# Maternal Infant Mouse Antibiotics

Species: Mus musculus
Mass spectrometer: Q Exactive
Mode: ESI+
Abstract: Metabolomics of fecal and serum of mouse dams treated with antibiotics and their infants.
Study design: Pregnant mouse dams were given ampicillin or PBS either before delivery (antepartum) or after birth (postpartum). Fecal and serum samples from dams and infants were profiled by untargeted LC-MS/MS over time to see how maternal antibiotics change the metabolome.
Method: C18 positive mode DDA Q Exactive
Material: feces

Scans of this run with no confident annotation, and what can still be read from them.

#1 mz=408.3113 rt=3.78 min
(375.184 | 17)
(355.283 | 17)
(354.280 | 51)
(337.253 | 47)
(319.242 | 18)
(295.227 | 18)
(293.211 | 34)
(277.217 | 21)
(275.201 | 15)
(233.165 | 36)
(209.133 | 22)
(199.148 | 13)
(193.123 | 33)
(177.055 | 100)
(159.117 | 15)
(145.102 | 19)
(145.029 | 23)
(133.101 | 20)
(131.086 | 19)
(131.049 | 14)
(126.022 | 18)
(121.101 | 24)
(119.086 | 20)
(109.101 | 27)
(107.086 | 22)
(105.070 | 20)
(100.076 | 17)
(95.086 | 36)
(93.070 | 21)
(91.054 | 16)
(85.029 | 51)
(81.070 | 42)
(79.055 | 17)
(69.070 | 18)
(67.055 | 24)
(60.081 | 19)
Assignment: Best ion formula, uncertain: C24H42NO4+. (p = 0.53).
Assigned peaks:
- 354.280 C24H36NO+
- 337.253 C24H33O+
- 319.242 C24H31+
- 295.227 C18H31O3+
- 293.211 C18H29O3+
- 277.217 C18H29O2+
- 275.201 C18H27O2+
- 209.133 C16H17+
- 199.148 C15H19+
- 193.123 C12H17O2+
- 177.055 C10H9O3+
- 159.117 C12H15+
- 145.102 C11H13+
- 145.029 C9H5O2+
- 133.101 C10H13+
- 131.086 C10H11+
- 131.049 C9H7O+
- 121.101 C9H13+
- 119.086 C9H11+
- 109.101 C8H13+
- 107.086 C8H11+
- 105.070 C8H9+
- 100.076 C5H10NO+
- 95.086 C7H11+
- 93.070 C7H9+
- 91.054 C7H7+
- 85.029 C4H5O2+
- 81.070 C6H9+
- 79.055 C6H7+
- 69.070 C5H9+
- 67.055 C5H7+
- 60.081 C3H10N+
Possible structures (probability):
- CC(CCC(N)=O)C1CCC2C3C(O)CC4CC(O)CCC4(C)C3CC(O)C12C as [M+H]+, p=11%
- Apocholic acid, CC(CCC(=O)O)C1CCC2=C3CCC4CC(O)CCC4(C)C3CC(O)C21C as [M+NH4]+, p=8%
- other, p=81%

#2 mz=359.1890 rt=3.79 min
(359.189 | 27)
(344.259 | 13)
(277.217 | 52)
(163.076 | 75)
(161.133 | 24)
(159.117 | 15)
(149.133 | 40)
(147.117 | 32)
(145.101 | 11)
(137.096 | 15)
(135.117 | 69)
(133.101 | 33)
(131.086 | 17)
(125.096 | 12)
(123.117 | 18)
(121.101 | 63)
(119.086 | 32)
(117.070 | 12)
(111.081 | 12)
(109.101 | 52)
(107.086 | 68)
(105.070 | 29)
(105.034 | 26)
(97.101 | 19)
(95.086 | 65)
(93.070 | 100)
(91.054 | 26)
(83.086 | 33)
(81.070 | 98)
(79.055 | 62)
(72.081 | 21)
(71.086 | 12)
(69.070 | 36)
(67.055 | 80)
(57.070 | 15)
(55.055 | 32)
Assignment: Low-mass fragments fit 161.133 C12H17+, 159.117 C12H15+, 149.133 C11H17+, 147.117 C11H15+, 145.101 C11H13+, 137.096 C9H13O+, 135.117 C10H15+, 133.101 C10H13+, 131.086 C10H11+, 125.096 C8H13O+, 123.117 C9H15+, 121.101 C9H13+, 119.086 C9H11+, 117.070 C9H9+, 111.081 C7H11O+, 109.101 C8H13+, 107.086 C8H11+, 105.070 C8H9+, 97.101 C7H13+, 95.086 C7H11+, 93.070 C7H9+, 91.054 C7H7+, 83.086 C6H11+, 81.070 C6H9+, 79.055 C6H7+, 72.081 C4H10N+, 71.086 C5H11+, 69.070 C5H9+, 67.055 C5H7+, 57.070 C4H9+, 55.055 C4H7+. Ranked ion formulas (unconfirmed): C21H28ClN2O+ (score 0.21, explains 95%).

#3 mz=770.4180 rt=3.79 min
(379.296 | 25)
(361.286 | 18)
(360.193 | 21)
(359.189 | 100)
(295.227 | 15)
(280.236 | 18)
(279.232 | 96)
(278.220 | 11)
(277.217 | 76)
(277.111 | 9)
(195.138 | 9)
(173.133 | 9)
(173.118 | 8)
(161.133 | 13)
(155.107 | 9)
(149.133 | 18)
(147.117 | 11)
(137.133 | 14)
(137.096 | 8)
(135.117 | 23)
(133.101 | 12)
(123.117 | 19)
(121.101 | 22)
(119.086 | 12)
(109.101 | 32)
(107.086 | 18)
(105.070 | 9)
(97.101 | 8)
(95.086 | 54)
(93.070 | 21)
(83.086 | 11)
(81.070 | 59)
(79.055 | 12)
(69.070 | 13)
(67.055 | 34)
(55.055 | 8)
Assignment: Low-mass fragments fit 173.133 C13H17+, 173.118 C9H17O3+, 161.133 C12H17+, 155.107 C9H15O2+, 149.133 C11H17+, 147.117 C11H15+, 137.133 C10H17+, 137.096 C9H13O+, 135.117 C10H15+, 133.101 C10H13+, 123.117 C9H15+, 121.101 C9H13+, 119.086 C9H11+, 109.101 C8H13+, 107.086 C8H11+, 105.070 C8H9+, 97.101 C7H13+, 95.086 C7H11+, 93.070 C7H9+, 83.086 C6H11+, 81.070 C6H9+, 79.055 C6H7+, 69.070 C5H9+, 67.055 C5H7+.

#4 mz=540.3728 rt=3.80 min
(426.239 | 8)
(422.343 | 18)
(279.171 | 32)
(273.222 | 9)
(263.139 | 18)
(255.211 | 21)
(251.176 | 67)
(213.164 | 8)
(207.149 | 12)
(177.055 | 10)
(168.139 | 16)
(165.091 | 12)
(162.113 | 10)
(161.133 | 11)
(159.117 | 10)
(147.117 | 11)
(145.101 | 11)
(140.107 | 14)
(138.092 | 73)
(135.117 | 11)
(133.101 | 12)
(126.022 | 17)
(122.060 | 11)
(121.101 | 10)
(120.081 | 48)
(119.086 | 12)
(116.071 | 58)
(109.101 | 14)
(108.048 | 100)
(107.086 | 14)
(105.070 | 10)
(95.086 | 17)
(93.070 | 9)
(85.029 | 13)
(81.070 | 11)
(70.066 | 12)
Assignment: Low-mass fragments fit 168.139 C10H18NO+, 165.091 C10H13O2+, 162.113 C7H16NO3+, 161.133 C12H17+, 159.117 C12H15+, 147.117 C11H15+, 145.101 C11H13+, 140.107 C8H14NO+, 138.092 C8H12NO+, 135.117 C10H15+, 133.101 C10H13+, 122.060 C7H8NO+, 121.101 C9H13+, 120.081 C8H10N+, 119.086 C9H11+, 116.071 C5H10NO2+, 109.101 C8H13+, 107.086 C8H11+, 105.070 C8H9+, 95.086 C7H11+, 93.070 C7H9+, 85.029 C4H5O2+, 81.070 C6H9+, 70.066 C4H8N+.

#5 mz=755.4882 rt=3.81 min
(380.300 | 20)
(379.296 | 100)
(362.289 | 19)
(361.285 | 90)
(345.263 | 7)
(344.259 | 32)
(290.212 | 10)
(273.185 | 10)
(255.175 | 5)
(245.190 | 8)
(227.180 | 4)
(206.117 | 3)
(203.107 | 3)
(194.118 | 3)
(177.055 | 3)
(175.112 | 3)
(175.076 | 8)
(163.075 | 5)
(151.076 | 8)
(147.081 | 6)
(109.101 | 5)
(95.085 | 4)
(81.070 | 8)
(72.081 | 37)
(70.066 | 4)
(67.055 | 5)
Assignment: Low-mass fragments fit 151.076 C9H11O2+, 109.101 C8H13+, 81.070 C6H9+, 72.081 C4H10N+.

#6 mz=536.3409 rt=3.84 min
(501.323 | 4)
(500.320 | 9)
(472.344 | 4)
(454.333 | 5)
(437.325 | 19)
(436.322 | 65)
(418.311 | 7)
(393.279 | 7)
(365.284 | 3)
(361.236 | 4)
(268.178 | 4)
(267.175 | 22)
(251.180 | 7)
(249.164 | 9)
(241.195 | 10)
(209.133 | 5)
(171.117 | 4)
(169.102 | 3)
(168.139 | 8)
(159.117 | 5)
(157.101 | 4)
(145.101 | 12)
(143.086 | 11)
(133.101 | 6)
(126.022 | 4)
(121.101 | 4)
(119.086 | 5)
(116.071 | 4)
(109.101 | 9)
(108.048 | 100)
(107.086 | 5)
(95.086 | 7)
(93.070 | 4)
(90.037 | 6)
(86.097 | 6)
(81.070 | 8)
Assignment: Best ion formula, uncertain: C24H51NNaO10+. This ion alone may not settle the call. Some main peaks are unassigned, so the spectrum may be mixed.

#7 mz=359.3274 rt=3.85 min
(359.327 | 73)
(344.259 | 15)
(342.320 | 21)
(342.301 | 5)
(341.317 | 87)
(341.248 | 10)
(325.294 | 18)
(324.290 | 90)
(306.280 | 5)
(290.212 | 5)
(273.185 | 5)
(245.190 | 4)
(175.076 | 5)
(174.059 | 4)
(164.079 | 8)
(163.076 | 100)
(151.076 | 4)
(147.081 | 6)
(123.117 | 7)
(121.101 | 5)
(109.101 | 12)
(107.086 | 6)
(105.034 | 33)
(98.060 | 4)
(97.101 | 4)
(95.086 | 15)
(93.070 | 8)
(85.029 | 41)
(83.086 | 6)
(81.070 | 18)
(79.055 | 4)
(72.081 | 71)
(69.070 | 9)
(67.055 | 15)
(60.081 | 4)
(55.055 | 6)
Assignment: Likely formula C20H42N2O3 ([M+H]+, ion C20H43N2O3+). (p = 0.85).
Assigned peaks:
- 359.327 C20H43N2O3+ (precursor)
- 342.301 C20H40NO3+
- 341.317 C20H41N2O2+
- 324.290 C20H38NO2+
- 306.280 C20H36NO+
- 151.076 C9H11O2+
- 147.081 C10H11O+
- 123.117 C9H15+
- 121.101 C9H13+
- 109.101 C8H13+
- 107.086 C8H11+
- 105.034 C7H5O+
- 98.060 C5H8NO+
- 97.101 C7H13+
- 95.086 C7H11+
- 93.070 C7H9+
- 85.029 C4H5O2+
- 83.086 C6H11+
- 81.070 C6H9+
- 72.081 C4H10N+
- 69.070 C5H9+
- 67.055 C5H7+
- 60.081 C3H10N+
- 55.055 C4H7+
Possible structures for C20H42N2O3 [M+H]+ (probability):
- NCCCCNC(=O)CCCCCCCCC(O)CCCCCCO (in silico), p=6%
- NCCCCNC(=O)CCCCCCCC(O)CCCCCCCO (in silico), p=5%
- other, p=89%

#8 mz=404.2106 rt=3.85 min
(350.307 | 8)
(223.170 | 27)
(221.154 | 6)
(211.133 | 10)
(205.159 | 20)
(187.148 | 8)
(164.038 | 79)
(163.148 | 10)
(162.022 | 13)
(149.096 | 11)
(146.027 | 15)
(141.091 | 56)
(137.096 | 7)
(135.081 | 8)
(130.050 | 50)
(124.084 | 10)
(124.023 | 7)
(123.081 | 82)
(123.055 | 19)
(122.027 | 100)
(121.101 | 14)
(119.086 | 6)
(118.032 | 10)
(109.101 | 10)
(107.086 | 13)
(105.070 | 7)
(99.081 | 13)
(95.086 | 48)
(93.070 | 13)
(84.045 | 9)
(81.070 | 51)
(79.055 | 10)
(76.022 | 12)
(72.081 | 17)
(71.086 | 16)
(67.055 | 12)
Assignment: Likely formula C19H33NO6S ([M+H]+, ion C19H34NO6S+). Class: Carboxylic acids and derivatives. (p = 0.83).
Assigned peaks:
- 223.170 C14H23O2+
- 221.154 C14H21O2+
- 211.133 C12H19O3+
- 205.159 C14H21O+
- 187.148 C14H19+
- 164.038 C5H10NO3S+
- 163.148 C12H19+
- 162.022 C5H8NO3S+
- 149.096 C10H13O+
- 146.027 C5H8NO2S+
- 141.091 C8H13O2+
- 137.096 C9H13O+
- 135.081 C9H11O+
- 130.050 C5H8NO3+
- 123.081 C8H11O+
- 122.027 C3H8NO2S+
- 121.101 C9H13+
- 119.086 C9H11+
- 118.032 C4H8NOS+
- 109.101 C8H13+
- 107.086 C8H11+
- 105.070 C8H9+
- 99.081 C6H11O+
- 95.086 C7H11+
- 93.070 C7H9+
- 84.045 C4H6NO+
- 81.070 C6H9+
- 79.055 C6H7+
- 76.022 C2H6NS+
- 72.081 C4H10N+
- 71.086 C5H11+
- 67.055 C5H7+

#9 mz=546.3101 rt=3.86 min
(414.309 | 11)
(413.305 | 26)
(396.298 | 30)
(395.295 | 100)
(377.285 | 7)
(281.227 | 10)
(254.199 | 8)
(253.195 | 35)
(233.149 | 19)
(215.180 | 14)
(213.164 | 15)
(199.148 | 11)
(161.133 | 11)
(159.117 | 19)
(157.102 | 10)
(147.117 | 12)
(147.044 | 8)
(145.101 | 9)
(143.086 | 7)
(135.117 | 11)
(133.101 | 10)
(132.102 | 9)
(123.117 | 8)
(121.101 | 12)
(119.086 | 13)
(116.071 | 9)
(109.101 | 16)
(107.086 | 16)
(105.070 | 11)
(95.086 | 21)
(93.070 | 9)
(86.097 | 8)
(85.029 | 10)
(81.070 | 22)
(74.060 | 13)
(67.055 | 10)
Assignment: Likely formula C27H44O8S ([M+NH4]+, ion C27H48NO8S+). Class: Steroids and steroid derivatives. (p = 0.79).
Assigned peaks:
- 281.227 C21H29+
- 253.195 C19H25+
- 215.180 C16H23+
- 213.164 C16H21+
- 199.148 C15H19+
- 161.133 C12H17+
- 159.117 C12H15+
- 157.102 C12H13+
- 147.117 C11H15+
- 147.044 C9H7O2+
- 145.101 C11H13+
- 143.086 C11H11+
- 135.117 C10H15+
- 133.101 C10H13+
- 123.117 C9H15+
- 121.101 C9H13+
- 119.086 C9H11+
- 109.101 C8H13+
- 107.086 C8H11+
- 105.070 C8H9+
- 95.086 C7H11+
- 93.070 C7H9+
- 85.029 C4H5O2+
- 81.070 C6H9+
- 67.055 C5H7+

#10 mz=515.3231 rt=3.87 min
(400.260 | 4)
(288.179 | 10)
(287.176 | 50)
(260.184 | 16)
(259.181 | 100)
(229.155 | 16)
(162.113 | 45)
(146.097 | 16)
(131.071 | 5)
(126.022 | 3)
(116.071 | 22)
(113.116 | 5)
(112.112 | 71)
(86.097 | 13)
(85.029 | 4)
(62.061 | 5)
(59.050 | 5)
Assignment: Likely formula C28H42N4O5 ([M+H]+, ion C28H43N4O5+). (p = 0.82).
Assigned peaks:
- 287.176 C17H23N2O2+
- 259.181 C16H23N2O+
- 229.155 C11H21N2O3+
- 162.113 C7H16NO3+
- 146.097 C10H12N+
- 131.071 C6H11O3+
- 116.071 C5H10NO2+
- 112.112 C7H14N+
- 86.097 C5H12N+
- 85.029 C4H5O2+
- 62.061 C2H8NO+
- 59.050 C3H7O+

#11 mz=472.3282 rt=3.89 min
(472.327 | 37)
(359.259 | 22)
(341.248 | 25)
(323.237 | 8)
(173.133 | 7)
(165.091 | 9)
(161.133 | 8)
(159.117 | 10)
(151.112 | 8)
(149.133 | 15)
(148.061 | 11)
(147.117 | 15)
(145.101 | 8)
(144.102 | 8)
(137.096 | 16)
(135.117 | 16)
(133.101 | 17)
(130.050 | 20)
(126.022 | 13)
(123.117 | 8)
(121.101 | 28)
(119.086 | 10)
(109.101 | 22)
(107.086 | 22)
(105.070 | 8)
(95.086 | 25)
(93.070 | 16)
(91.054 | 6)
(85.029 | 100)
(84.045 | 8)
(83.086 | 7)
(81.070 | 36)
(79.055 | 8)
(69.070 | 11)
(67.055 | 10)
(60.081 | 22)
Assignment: Likely formula C25H45NO7 ([M+H]+, ion C25H46NO7+). Class: Fatty Acyls. (p = 0.94).
Assigned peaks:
- 472.327 C25H46NO7+ (precursor)
- 359.259 C23H35O3+
- 341.248 C23H33O2+
- 323.237 C23H31O+
- 173.133 C13H17+
- 165.091 C10H13O2+
- 161.133 C12H17+
- 159.117 C12H15+
- 151.112 C10H15O+
- 149.133 C11H17+
- 148.061 C5H10NO4+
- 147.117 C11H15+
- 145.101 C11H13+
- 144.102 C7H14NO2+
- 137.096 C9H13O+
- 135.117 C10H15+
- 133.101 C10H13+
- 130.050 C5H8NO3+
- 123.117 C9H15+
- 121.101 C9H13+
- 119.086 C9H11+
- 109.101 C8H13+
- 107.086 C8H11+
- 105.070 C8H9+
- 95.086 C7H11+
- 93.070 C7H9+
- 91.054 C7H7+
- 85.029 C4H5O2+
- 84.045 C4H6NO+
- 83.086 C6H11+
- 81.070 C6H9+
- 79.055 C6H7+
- 69.070 C5H9+
- 67.055 C5H7+
- 60.081 C3H10N+

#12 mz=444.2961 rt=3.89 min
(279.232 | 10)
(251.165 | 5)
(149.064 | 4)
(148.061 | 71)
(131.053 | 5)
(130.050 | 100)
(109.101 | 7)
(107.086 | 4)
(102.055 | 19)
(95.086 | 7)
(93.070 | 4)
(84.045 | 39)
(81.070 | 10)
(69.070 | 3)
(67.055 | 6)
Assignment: Tentatively 2-(17-carboxyheptadecanoylamino)pentanedioic acid, O=C(O)CCCCCCCCCCCCCCCCC(=O)NC(CCC(=O)O)C(=O)O or a related isomer (C23H41NO7, [M+H]+). Class: Carboxylic acids and derivatives. (p = 0.52).
Assigned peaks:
- 279.232 C18H31O2+
- 251.165 C15H23O3+
- 148.061 C5H10NO4+
- 130.050 C5H8NO3+
- 109.101 C8H13+
- 107.086 C8H11+
- 102.055 C4H8NO2+
- 95.086 C7H11+
- 84.045 C4H6NO+
- 81.070 C6H9+
- 67.055 C5H7+
Possible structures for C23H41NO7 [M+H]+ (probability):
- 2-(17-carboxyheptadecanoylamino)pentanedioic acid, O=C(O)CCCCCCCCCCCCCCCCC(=O)NC(CCC(=O)O)C(=O)O, p=17%
- O=C(O)CCC(NC(=O)CCCCCCCC1OC1CCCCCCCCO)C(=O)O (in silico), p=5%
- CCCCCCC(O)CC1OC1CCCCCCCC(=O)NC(CCC(=O)O)C(=O)O (in silico), p=4%
- other, p=74%

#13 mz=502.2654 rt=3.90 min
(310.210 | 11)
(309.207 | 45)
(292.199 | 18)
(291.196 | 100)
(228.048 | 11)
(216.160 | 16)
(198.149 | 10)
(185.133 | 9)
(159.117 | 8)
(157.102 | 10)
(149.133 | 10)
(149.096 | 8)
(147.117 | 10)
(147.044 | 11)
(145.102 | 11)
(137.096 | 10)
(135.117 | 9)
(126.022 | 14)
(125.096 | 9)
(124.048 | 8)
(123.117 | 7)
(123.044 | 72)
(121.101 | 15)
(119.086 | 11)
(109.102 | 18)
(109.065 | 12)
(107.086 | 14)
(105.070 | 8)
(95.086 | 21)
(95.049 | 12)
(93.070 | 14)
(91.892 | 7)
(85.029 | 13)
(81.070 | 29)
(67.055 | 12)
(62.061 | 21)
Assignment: Best ion formula, uncertain: C24H40NO10+. (p = 0.53).
Assigned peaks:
- 309.207 C18H29O4+
- 291.196 C18H27O3+
- 216.160 C11H22NO3+
- 198.149 C11H20NO2+
- 185.133 C14H17+
- 159.117 C12H15+
- 157.102 C12H13+
- 149.133 C11H17+
- 149.096 C10H13O+
- 147.117 C11H15+
- 147.044 C9H7O2+
- 145.102 C11H13+
- 137.096 C9H13O+
- 135.117 C10H15+
- 125.096 C8H13O+
- 123.117 C9H15+
- 123.044 C7H7O2+
- 121.101 C9H13+
- 119.086 C9H11+
- 109.102 C8H13+
- 109.065 C7H9O+
- 107.086 C8H11+
- 105.070 C8H9+
- 95.086 C7H11+
- 95.049 C6H7O+
- 93.070 C7H9+
- 85.029 C4H5O2+
- 81.070 C6H9+
- 67.055 C5H7+

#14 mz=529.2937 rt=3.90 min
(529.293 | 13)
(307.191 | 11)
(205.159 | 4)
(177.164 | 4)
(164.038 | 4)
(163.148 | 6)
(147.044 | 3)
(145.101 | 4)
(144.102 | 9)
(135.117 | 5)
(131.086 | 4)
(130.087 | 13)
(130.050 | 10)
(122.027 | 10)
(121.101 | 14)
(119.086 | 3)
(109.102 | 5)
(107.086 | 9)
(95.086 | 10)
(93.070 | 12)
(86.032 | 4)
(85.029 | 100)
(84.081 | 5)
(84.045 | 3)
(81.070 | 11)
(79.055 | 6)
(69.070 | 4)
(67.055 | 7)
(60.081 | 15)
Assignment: Low-mass fragments fit 163.148 C12H19+, 144.102 C7H14NO2+, 130.087 C6H12NO2+, 130.050 C5H8NO3+, 121.101 C9H13+, 109.102 C8H13+, 107.086 C8H11+, 95.086 C7H11+, 93.070 C7H9+, 85.029 C4H5O2+, 84.081 C5H10N+, 81.070 C6H9+, 79.055 C6H7+, 67.055 C5H7+, 60.081 C3H10N+. Ranked ion formulas (unconfirmed): C26H45N2O7S+ (score 0.09, explains 97%).

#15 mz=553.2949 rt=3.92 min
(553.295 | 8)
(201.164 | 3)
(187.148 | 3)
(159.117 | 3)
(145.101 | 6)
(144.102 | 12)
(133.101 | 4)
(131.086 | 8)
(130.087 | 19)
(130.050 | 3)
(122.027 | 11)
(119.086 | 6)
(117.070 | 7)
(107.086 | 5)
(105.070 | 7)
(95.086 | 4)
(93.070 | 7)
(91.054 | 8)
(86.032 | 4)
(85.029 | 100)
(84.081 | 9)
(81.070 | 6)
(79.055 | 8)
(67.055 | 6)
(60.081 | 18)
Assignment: Ranked ion formulas (unconfirmed): C28H45N2O7S+ (score 0.59, explains 97%). If C28H45N2O7S+: assigned ions: 145.101 C11H13+, 144.102 C7H14NO2+, 133.101 C10H13+, 131.086 C10H11+, 130.087 C6H12NO2+, 122.027 C3H8NO2S+, 119.086 C9H11+, 117.070 C9H9+, 107.086 C8H11+, 105.070 C8H9+, 95.086 C7H11+, 93.070 C7H9+, 91.054 C7H7+, 85.029 C4H5O2+, 84.081 C5H10N+, 81.070 C6H9+, 79.055 C6H7+, 67.055 C5H7+, 60.081 C3H10N+.

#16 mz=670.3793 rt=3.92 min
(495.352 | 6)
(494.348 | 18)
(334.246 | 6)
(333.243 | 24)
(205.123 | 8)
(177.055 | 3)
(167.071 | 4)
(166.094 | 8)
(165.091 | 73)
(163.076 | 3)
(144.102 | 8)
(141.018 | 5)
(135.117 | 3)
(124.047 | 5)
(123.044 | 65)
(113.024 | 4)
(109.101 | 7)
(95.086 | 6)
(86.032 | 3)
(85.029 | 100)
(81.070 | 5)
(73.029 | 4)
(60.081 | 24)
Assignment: Mass differences fit C6H8O6 to 494.348. Low-mass fragments fit 165.091 C10H13O2+, 144.102 C7H14NO2+, 141.018 C6H5O4+, 123.044 C7H7O2+, 109.101 C8H13+, 95.086 C7H11+, 85.029 C4H5O2+, 60.081 C3H10N+.
